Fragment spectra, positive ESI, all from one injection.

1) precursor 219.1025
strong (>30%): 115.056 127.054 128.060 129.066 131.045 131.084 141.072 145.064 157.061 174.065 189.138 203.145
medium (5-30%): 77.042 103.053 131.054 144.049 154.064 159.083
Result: Tentative composition C13H15O3+. The call may need more than this one scan. Some main peaks are unassigned, so the spectrum may be mixed. Elutes at 11.8 min.

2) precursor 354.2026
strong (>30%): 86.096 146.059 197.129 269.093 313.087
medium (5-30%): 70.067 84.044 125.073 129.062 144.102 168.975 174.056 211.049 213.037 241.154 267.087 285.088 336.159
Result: Tentative composition C17H28N3O5+. This ion alone may not settle the call. Elutes at 11.8 min.

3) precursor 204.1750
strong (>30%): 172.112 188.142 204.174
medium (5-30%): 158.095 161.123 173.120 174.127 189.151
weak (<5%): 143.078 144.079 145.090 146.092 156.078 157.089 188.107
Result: Tentative composition C14H22N+. The call may need more than this one scan. Elutes at 11.9 min.

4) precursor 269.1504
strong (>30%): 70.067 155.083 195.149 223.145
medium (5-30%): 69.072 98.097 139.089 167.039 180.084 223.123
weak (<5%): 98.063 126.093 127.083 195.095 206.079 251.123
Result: Mass differences fit CH2O2 to 223.145. Candidate ion formulas, none certain: C13H21N2O4+ 0.58. The first would be C13H20N2O4 as [M+H]+. If C13H21N2O4+: fragments: 223.145 C12H19N2O2+, 195.149 C11H19N2O+, 155.083 C7H11N2O2+, 98.097 C6H12N+. Elutes at 11.7 min.

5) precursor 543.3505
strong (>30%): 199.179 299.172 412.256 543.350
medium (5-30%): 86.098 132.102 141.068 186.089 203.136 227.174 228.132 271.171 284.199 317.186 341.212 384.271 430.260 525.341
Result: Ion C25H47N6O7+, likely [M+H]+ of C25H46N6O7; structure open. Elutes at 11.8 min.
Peaks:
543.350 precursor
525.341 C25H45N6O6+ loss of H2O
430.260 C23H34N4O4+•
412.256 C19H34N5O5+
384.271 C16H38N3O7+
299.172 C13H23N4O4+
228.132 C8H16N6O2+•
132.102 C6H14NO2+

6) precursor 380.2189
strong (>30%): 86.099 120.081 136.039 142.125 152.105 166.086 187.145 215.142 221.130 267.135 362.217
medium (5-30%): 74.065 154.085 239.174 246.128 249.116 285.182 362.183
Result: Fragments with one fitting formula: 120.081 C8H10N+. Possible markers: 120.081 (phenylalanine immonium). Elutes at 11.8 min.

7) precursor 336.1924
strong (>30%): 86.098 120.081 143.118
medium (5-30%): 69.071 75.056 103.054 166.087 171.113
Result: Tentatively Gly-Leu-Phe, CC(C)CC(NC(=O)CN)C(=O)NC(Cc1ccccc1)C(=O)O or a related isomer (C17H25N3O4, [M+H]+). Elutes at 11.8 min.
Peaks:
171.113 C8H15N2O2+
166.087 C9H12NO2+
143.118 C7H15N2O+
120.081 C8H10N+
103.054 C8H7+
75.056 C2H7N2O+
Structure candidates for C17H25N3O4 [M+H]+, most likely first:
Gly-Ile-Phe, CCC(C)C(NC(=O)CN)C(=O)NC(Cc1ccccc1)C(=O)O 0.22
Gly-Leu-Phe, CC(C)CC(NC(=O)CN)C(=O)NC(Cc1ccccc1)C(=O)O 0.19
something else 0.59

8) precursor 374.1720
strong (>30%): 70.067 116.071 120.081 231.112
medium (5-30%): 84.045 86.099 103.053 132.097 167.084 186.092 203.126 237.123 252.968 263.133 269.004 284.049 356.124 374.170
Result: Tentatively O=C1CCC(C(=O)NC(Cc2ccccc2)C(=O)N2CCCC2C(=O)O)N1 or a related isomer (C19H23N3O5, [M+H]+). Elutes at 11.8 min.
Peaks:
374.170 precursor
237.123 C12H17N2O3+
231.112 C13H15N2O2+
186.092 C12H12NO+
120.081 C8H10N+
116.071 C5H10NO2+
84.045 C4H6NO+
Structure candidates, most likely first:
O=C1CCC(C(=O)NC(Cc2ccccc2)C(=O)N2CCCC2C(=O)O)N1 as [M+H]+ 0.58
Glu-Phe-Pro, NC(CCC(=O)O)C(=O)NC(Cc1ccccc1)C(=O)N1CCCC1C(=O)O as [M+H-H2O]+ 0.08
something else 0.34

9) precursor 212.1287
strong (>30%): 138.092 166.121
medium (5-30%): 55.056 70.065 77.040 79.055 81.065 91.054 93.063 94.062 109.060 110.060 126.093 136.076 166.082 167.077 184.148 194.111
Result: Ion C11H18NO3+, likely [M+H]+ of C11H17NO3; structure open. Elutes at 11.7 min.

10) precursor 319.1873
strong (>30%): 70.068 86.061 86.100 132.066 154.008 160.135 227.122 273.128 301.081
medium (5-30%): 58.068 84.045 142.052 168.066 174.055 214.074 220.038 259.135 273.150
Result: Fragments with one fitting formula: 132.066 C5H10NO3+, 86.061 C4H8NO+, 84.045 C4H6NO+. Elutes at 11.8 min.

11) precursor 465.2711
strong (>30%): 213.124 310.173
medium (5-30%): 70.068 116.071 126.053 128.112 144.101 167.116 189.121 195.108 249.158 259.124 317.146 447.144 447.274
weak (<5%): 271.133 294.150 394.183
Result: Ion C23H37N4O6+, likely [M+H]+ of C23H36N4O6; structure open. Elutes at 11.6 min.

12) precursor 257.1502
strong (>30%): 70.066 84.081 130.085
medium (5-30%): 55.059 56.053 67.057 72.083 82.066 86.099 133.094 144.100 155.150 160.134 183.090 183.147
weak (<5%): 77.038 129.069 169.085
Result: Ion C12H21N2O4+, likely [M+H]+ of C12H20N2O4; structure open. A better scan would help confirm this. Elutes at 11.7 min.
Peaks:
183.090 C9H13NO3+•
169.085 C9H13O3+ loss of C3H8N2O
160.134 C8H18NO2+ loss of C4H3NO2
84.081 C5H10N+
82.066 C5H8N+
77.038 C6H5+
70.066 C4H8N+

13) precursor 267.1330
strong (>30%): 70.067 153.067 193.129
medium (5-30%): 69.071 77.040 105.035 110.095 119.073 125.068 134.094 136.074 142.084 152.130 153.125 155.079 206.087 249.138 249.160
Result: Tentative composition C13H19N2O4+. The call may need more than this one scan. Elutes at 11.8 min.

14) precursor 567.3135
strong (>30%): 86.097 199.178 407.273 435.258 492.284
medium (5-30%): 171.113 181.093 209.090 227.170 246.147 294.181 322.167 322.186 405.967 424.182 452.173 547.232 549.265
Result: Tentative composition C26H43N6O8+. Elutes at 11.8 min.
Peaks:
492.284 C24H38N5O6+ loss of C2H5NO2
435.258 C17H35N6O7+
424.182 C18H26N5O7+
322.167 C17H24NO5+
294.181 C15H24N3O3+
181.093 C4H13N4O4+
171.113 C8H15N2O2+
86.097 C5H12N+
Structure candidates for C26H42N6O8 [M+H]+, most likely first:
CCC(C)C(NC(=O)C(NC(=O)C1CCCN1C(=O)C1CCC(=O)N1)C(C)CC)C(=O)NC(CC(N)=O)C(=O)O (in silico) 0.13
something else 0.87

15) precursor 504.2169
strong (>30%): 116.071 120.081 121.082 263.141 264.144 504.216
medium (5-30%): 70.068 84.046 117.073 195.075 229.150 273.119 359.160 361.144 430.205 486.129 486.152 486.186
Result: Ion C24H31N4O8+, likely [M+H]+ of C24H30N4O8; structure open. The selected precursor is its M+1 isotope peak. Elutes at 11.6 min.

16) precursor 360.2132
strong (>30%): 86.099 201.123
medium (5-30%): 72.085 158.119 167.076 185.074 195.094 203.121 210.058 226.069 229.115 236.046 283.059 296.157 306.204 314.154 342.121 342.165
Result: Composition C16H30N3O6+; not identified further. A better scan would help confirm this. Elutes at 11.8 min.

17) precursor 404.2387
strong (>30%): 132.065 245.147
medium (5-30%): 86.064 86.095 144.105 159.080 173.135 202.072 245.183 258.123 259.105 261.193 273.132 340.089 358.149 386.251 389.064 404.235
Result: Fragments with one fitting formula: 132.065 C5H10NO3+. Elutes at 11.8 min.

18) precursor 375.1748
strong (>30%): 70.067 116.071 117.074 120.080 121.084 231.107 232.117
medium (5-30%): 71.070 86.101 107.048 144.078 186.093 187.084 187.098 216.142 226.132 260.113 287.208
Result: Tentative composition C19H24N3O5+. The selected precursor is its M+1 isotope peak. Elutes at 11.9 min.

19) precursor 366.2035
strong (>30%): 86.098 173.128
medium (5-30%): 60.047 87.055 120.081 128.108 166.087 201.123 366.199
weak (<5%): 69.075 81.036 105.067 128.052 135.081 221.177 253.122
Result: Tentatively Ser-Leu-Phe, CC(C)CC(NC(=O)C(N)CO)C(=O)NC(Cc1ccccc1)C(=O)O or a related isomer (C18H27N3O5, [M+H]+). Elutes at 11.7 min.
Peaks:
366.199 precursor
201.123 C9H17N2O3+
173.128 C8H17N2O2+
166.087 C9H12NO2+
120.081 C8H10N+
105.067 C3H9N2O2+
87.055 C3H7N2O+
Structure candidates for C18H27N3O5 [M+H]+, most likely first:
Ser-Leu-Phe, CC(C)CC(NC(=O)C(N)CO)C(=O)NC(Cc1ccccc1)C(=O)O 0.17
Ser-Ile-Phe, CCC(C)C(NC(=O)C(N)CO)C(=O)NC(Cc1ccccc1)C(=O)O 0.07
something else 0.76

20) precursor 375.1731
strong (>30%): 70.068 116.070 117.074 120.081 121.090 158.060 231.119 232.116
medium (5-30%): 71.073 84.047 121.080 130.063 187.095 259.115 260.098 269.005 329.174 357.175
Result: Tentatively O=C1CCC(C(=O)NC(Cc2ccccc2)C(=O)N2CCCC2C(=O)O)N1 or a related isomer (C19H23N3O5, [M+H]+). The selected precursor is its M+1 isotope peak. Elutes at 11.9 min.

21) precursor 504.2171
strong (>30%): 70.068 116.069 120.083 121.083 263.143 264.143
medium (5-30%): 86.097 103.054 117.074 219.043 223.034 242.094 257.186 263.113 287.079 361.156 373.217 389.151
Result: Ion C24H31N4O8+, likely [M+H]+ of C24H30N4O8; structure open. The selected precursor is its M+1 isotope peak. Elutes at 11.7 min.

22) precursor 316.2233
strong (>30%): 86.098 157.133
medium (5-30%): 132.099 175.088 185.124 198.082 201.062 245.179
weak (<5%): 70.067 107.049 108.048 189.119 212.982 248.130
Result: Fragments with one fitting formula: 86.098 C5H12N+. Possible markers: 86.098 (leucine or isoleucine immonium). Candidate ion formulas, none certain: C15H30N3O4+ 0.16. Elutes at 11.8 min.

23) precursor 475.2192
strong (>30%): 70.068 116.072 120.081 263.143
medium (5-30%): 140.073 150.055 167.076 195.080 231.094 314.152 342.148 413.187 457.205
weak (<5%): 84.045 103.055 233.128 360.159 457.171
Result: Ion C23H31N4O7+, likely [M+H]+ of C23H30N4O7; structure open. Elutes at 11.6 min.
Peaks:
263.143 C19H19O+
195.080 C14H11O+
150.055 C8H8NO2+
120.081 C8H10N+
116.072 C5H10NO2+
Structure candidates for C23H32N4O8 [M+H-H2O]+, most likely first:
CC(O)C(NC(=O)C(N)CCC(=O)O)C(=O)NC(Cc1ccccc1)C(=O)N1CCCC1C(=O)O (in silico) 0.13
something else 0.87

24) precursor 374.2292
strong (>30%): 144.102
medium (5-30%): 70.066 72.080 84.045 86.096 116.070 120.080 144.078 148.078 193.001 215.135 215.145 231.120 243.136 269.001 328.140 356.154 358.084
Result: Fragments with one fitting formula: 120.080 C8H10N+, 116.070 C5H10NO2+, 86.096 C5H12N+, 84.045 C4H6NO+, 72.080 C4H10N+, 70.066 C4H8N+. Possible markers: 120.080 (phenylalanine immonium). Elutes at 11.8 min.

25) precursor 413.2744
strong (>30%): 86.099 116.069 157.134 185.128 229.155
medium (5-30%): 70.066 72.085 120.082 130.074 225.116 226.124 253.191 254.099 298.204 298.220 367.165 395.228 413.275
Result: Tentative composition C20H37N4O5+. Elutes at 11.9 min.
Peaks:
413.275 precursor
298.204 C19H26N2O+•
253.191 C14H25N2O2+
229.155 C11H21N2O3+
226.124 C15H16NO+
225.116 C15H15NO+•
185.128 C9H17N2O2+
157.134 C8H17N2O+
70.066 C4H8N+

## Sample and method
Source given for the study: vinegar
Mass spectrometer: Agilent 5977B,  TripleTOF5600
This injection: material: commercial vinegar
Title: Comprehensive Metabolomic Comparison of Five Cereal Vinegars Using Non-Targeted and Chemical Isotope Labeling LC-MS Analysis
